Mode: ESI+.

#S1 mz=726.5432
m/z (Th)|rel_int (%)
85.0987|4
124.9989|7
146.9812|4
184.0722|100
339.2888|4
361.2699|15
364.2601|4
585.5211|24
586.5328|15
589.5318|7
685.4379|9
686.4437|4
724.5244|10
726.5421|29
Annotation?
Ion formula probably C41H77NO7P+. A better scan would help confirm this. Eluted at 12.2 min.
Fragment ions: 124.9989 C2H6O4P+; 184.0722 C5H15NO4P+; 339.2888 C21H39O3+; 585.5211 C39H69O3+; 586.5328 C35H73NO3P+; 589.5318 C35H74O4P+; 726.5421 precursor

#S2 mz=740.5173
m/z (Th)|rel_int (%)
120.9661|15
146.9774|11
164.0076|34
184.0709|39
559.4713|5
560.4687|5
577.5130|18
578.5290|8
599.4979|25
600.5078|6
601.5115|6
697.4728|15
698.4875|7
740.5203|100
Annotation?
Ion formula probably C39H76NNaO8P+. Class: Glycerophospholipids. Eluted at 13.0 min.
Fragment ions: 164.0076 C2H8NNaO4P+; 560.4687 C35H62NO4+; 599.4979 C37H68NaO4+; 697.4728 C37H71NaO8P+; 740.5203 precursor

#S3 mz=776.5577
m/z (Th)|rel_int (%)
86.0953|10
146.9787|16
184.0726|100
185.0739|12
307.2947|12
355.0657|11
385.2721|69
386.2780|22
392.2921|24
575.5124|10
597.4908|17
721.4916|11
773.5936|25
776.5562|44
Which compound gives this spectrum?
Ion formula probably C45H79NO7P+. Eluted at 13.1 min.
Fragment ions: 86.0953 C5H12N+; 184.0726 C5H15NO4P+; 575.5124 C34H72O4P+; 776.5562 precursor

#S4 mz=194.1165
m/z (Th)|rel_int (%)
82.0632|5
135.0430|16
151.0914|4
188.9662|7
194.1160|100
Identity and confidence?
The ion is C11H16NO2+. A better scan would help confirm this. Eluted at 13.2 min.

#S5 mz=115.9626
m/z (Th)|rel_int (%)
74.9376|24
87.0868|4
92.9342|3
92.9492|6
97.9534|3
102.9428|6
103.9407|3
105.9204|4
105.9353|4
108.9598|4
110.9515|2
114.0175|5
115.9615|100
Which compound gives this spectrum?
Reads as inorganic or metal-containing ion. A better scan would help confirm this. Eluted at 13.3 min.

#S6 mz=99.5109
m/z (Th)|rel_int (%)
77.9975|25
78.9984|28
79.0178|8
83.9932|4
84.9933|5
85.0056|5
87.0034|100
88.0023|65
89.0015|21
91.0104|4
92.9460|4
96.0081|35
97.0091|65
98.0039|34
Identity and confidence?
No formula scored well. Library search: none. Eluted at 13.4 min.

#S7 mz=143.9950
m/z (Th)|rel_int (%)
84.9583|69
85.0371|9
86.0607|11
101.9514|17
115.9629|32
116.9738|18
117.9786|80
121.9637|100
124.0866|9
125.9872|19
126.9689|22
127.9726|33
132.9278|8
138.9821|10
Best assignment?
Reads as inorganic or metal-containing ion. Eluted at 13.4 min.

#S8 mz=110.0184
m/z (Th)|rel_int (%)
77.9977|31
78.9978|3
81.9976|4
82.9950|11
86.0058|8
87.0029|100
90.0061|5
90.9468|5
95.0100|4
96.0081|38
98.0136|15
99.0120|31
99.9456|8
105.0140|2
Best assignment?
Probably not a sample metabolite as such: magnesium adduct ion, MgC2H7O2Na+. Eluted at 13.5 min.

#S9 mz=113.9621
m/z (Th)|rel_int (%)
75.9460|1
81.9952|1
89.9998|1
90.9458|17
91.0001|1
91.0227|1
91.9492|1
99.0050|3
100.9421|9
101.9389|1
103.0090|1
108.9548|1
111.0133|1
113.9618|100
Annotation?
Probably not a sample metabolite as such: iron adduct ion, FeC2H4NO+. A better scan would help confirm this. Eluted at 13.6 min.

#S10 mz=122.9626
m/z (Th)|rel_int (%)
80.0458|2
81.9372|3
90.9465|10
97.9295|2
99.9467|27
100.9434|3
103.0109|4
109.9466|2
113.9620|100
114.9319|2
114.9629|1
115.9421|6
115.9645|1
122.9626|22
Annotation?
Reads as inorganic or metal-containing ion. Eluted at 13.9 min.

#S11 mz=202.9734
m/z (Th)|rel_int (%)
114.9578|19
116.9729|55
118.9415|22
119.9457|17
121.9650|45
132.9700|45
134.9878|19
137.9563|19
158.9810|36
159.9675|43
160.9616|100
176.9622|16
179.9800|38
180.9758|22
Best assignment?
Mass differences fit C2H2O to 160.9616, HNCO to 159.9675, C3H2O3 to 116.9729. No formula scored well. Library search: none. Eluted at 14.0 min.

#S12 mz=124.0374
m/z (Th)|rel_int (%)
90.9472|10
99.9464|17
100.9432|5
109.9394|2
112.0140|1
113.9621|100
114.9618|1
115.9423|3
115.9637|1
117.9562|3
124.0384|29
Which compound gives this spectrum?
Reads as inorganic or metal-containing ion. Eluted at 14.0 min.

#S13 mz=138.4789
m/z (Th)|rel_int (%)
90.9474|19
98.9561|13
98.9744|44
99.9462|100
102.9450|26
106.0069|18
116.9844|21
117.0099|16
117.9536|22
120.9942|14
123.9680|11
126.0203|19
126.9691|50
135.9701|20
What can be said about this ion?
Reads as inorganic or metal-containing ion. A better scan would help confirm this. Eluted at 14.1 min.

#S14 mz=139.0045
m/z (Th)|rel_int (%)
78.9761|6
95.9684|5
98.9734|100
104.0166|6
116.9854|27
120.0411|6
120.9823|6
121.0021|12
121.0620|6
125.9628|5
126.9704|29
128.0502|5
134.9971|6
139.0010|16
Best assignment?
Reads as inorganic or metal-containing ion. A better scan would help confirm this. Eluted at 14.4 min.

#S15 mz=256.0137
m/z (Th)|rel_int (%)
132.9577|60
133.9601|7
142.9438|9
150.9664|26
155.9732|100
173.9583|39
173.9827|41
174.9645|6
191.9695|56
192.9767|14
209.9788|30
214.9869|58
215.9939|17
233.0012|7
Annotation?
Reads as inorganic or metal-containing ion. Eluted at 14.5 min.

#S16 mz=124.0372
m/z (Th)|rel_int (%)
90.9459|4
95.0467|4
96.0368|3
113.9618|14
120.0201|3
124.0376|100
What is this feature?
Reads as inorganic or metal-containing ion. A better scan would help confirm this. Eluted at 14.5 min.

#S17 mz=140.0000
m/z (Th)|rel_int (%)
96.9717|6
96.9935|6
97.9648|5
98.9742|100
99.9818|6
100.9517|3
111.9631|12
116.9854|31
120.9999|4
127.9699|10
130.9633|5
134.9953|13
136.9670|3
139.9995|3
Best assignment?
Reads as inorganic or metal-containing ion. Eluted at 14.6 min.

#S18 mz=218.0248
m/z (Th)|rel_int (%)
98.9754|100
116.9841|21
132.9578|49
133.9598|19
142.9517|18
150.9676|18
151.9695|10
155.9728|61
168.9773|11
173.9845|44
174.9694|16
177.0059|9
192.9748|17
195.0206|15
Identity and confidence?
Reads as inorganic or metal-containing ion. Eluted at 15.0 min.

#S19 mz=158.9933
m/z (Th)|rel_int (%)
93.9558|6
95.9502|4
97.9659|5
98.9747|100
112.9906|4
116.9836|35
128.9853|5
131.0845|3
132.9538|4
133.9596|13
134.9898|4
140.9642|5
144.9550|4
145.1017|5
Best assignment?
Mass differences fit C2H2O to 116.9836. No formula scored well. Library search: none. Eluted at 15.0 min.

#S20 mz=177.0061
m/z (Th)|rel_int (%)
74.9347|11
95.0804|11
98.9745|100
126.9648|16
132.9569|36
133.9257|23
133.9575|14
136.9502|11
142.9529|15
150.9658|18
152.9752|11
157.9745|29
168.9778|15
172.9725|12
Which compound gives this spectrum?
Tentative formulas, best first: C4H6N2O4P+ (24% of fragment height). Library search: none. Eluted at 15.0 min.

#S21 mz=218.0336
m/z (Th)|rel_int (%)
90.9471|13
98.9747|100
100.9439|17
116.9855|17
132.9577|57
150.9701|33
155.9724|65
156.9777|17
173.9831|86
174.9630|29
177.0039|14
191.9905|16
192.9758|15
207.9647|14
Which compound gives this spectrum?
Reads as inorganic or metal-containing ion. A better scan would help confirm this. Eluted at 15.0 min.

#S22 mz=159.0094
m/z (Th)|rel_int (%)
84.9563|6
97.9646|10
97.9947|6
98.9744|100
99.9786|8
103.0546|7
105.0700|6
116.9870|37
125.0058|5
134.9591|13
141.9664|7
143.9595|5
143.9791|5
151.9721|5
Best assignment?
No formula scored well. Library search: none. Eluted at 15.0 min.

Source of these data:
MS platform: maXis
Run details: run type: blank
Data set: CalTech murine model autism study
Repository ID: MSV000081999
